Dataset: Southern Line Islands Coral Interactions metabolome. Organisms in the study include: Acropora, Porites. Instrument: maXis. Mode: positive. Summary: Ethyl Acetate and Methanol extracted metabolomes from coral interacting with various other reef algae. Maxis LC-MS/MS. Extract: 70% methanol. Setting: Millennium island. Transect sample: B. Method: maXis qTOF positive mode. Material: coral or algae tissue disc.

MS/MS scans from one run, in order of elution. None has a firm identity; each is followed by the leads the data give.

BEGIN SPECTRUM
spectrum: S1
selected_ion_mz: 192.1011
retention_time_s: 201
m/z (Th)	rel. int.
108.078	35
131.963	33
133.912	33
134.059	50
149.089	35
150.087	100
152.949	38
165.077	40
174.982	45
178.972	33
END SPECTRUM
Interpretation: Best ion formula, uncertain: C11H14NO2+. This scan alone may not settle the call. Some main peaks are unassigned, so the spectrum may be mixed.

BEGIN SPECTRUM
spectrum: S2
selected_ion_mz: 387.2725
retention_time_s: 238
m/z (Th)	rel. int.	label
178.120	27	C9H17NNaO+
185.115	20
190.025	13
196.126	13
205.130	100	C10H18N2NaO+
205.184	11
231.985	11
270.918	13
322.916	13
324.886	12
END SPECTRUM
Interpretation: Best ion formula, uncertain: C20H36N4NaO2+. This scan alone may not settle the call.

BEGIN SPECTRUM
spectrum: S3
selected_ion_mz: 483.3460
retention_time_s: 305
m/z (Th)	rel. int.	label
200.152	44
236.172	41
337.252	100
361.710	45
382.783	43
389.184	41
412.280	82
413.288	50	C23H41O6+ (loss of C3H6N2)
413.331	53	C24H45O5+ (loss of C2H2N2O)
430.307	46
END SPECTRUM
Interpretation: [M+NH4]+ of C26H43NO6; a weak lead is glycocholic acid, CC(CCC(=O)NCC(=O)O)C1CCC2C3C(O)CC4CC(O)CCC4(C)C3CC(O)C12C or something close to it. This scan alone may not settle the call.

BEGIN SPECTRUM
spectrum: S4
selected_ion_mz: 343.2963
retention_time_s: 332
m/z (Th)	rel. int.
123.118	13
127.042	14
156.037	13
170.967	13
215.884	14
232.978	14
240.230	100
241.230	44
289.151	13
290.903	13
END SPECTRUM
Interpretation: Best ion formula, uncertain: C19H39N2O3+. Some main peaks are unassigned, so the spectrum may be mixed.

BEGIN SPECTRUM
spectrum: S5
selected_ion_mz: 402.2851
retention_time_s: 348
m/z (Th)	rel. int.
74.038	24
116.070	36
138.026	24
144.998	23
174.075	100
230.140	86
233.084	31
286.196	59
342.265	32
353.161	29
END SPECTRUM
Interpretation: Best ion formula, uncertain: C21H40NO6+. Some main peaks are unassigned, so the spectrum may be mixed.

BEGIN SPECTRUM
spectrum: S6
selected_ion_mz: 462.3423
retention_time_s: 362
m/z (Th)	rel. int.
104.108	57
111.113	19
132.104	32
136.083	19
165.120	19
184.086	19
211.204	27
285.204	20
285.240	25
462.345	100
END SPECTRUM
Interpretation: Best ion formula, uncertain: C24H48NO7+. Some main peaks are unassigned, so the spectrum may be mixed.

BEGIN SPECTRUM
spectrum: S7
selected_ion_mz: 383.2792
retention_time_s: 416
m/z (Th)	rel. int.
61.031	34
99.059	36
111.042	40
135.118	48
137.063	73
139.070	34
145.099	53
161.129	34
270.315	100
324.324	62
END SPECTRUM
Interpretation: Best ion formula, uncertain: C22H39O5+. Some main peaks are unassigned, so the spectrum may be mixed.

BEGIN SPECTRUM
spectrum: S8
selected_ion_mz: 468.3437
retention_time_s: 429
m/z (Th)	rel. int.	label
142.027	6
155.009	10	C3H8O5P+
294.316	100	C20H40N+
295.320	18
296.321	7
312.324	17	C20H42NO+
313.333	11
314.329	5
392.290	14	C20H43NO4P+ (loss of C3H8O2)
466.308	6
END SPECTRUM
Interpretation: Likely the lipid LPE O-18:0 (C23H50NO6P, [M+H]+).

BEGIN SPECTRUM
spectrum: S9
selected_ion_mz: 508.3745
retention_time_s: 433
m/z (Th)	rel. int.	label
150.067	14
155.009	9	C3H8O5P+
168.078	100	C5H15NO3P+
169.080	7
194.999	6
242.115	10
341.296	5
490.364	8	C26H53NO5P+ (loss of H2O)
505.350	10
508.379	14	C26H55NO6P+ (precursor)
END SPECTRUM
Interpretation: Best ion formula, uncertain: C26H55NO6P+.
Structure candidates for C26H54NO6P [M+H]+, most likely first: CCCCCCCCCCCCCCCCOCC(COP(=O)([O-])CC[N+](C)(C)C)OC(C)=O: 0.31; CCCCCCCCCCCCCCCOCC(COP(=O)(O)CCCN(C)C)OC(=O)CC: 0.06; something else: 0.63

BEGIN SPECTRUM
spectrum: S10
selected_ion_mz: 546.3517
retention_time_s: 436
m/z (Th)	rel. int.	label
104.107	42	C5H14NO+
184.076	46	C12H10NO+
341.303	50	C21H41O3+
389.256	34
443.256	29	C21H41NaO6P+
461.263	100	C21H43NaO7P+ (loss of C5H11N)
479.233	45
487.277	71	C23H45NaO7P+ (loss of C3H9N)
488.284	49
546.351	21	C26H54NNaO7P+ (precursor)
END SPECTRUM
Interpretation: Tentatively the lipid LPC 18:0 or its isomer PC O-18:0 (C26H54NO7P, [M+Na]+).

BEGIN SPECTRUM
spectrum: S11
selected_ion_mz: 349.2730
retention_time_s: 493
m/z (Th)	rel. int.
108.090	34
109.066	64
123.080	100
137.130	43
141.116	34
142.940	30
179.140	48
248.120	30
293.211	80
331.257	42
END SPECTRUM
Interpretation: Best ion formula, uncertain: C22H37O3+. Some main peaks are unassigned, so the spectrum may be mixed.

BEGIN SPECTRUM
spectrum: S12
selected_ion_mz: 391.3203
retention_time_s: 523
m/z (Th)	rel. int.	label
123.078	13
137.132	11	C10H17+
177.166	11
179.144	100	C12H19O+
180.152	15
207.105	11
335.260	17	C21H35O3+ (loss of C4H8)
366.246	13
389.249	40
391.318	19	C25H43O3+ (precursor)
END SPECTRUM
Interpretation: Best ion formula, uncertain: C25H43O3+.
Structure candidates for C25H42O3 [M+H]+, most likely first: CCCCCCCCCCCCCCCc1cc(O)c(CC=C(C)C)c(=O)o1: 0.38; something else: 0.62

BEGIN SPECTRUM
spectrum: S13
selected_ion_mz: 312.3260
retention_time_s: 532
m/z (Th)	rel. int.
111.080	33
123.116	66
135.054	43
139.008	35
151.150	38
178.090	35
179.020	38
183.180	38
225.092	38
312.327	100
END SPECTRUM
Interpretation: Best ion formula, uncertain: C20H42NO+. Some main peaks are unassigned, so the spectrum may be mixed.

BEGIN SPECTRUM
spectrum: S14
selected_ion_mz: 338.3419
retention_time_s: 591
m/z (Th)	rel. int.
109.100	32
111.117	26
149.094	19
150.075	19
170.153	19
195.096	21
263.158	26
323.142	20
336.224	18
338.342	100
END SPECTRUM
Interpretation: Best ion formula, uncertain: C22H44NO+. Some main peaks are unassigned, so the spectrum may be mixed.

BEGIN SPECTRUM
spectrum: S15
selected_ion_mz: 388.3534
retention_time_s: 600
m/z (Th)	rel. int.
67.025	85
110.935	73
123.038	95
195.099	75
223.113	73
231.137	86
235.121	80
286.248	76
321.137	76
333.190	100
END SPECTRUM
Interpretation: Best ion formula, uncertain: C24H47NNaO+. This ion alone may not settle the call. Some main peaks are unassigned, so the spectrum may be mixed.

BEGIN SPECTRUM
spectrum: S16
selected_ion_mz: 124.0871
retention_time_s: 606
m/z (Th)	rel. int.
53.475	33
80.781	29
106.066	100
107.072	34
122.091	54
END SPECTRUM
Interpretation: Best ion formula, uncertain: C6H10N3+. Some main peaks are unassigned, so the spectrum may be mixed.

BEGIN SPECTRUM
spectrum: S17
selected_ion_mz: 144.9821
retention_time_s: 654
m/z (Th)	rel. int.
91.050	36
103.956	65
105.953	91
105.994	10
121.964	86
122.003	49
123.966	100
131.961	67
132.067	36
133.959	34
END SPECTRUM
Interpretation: Likely inorganic or metal-containing ion.

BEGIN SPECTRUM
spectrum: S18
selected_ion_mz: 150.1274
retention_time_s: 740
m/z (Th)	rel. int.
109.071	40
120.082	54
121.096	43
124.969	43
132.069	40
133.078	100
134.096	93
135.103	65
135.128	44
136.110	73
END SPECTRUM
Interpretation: Best ion formula, uncertain: C10H16N+. Some main peaks are unassigned, so the spectrum may be mixed.

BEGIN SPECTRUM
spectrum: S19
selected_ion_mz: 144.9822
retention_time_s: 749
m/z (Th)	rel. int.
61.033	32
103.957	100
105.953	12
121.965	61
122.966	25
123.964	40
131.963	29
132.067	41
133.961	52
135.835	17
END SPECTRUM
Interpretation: Likely inorganic or metal-containing ion.

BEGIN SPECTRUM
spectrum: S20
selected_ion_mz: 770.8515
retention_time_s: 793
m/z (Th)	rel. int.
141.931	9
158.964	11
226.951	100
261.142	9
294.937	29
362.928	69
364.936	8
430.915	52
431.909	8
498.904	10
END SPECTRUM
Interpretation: Probably not a sample metabolite as such: salt cluster ion, C11H7O18F6Na10+. This scan alone may not settle the call.
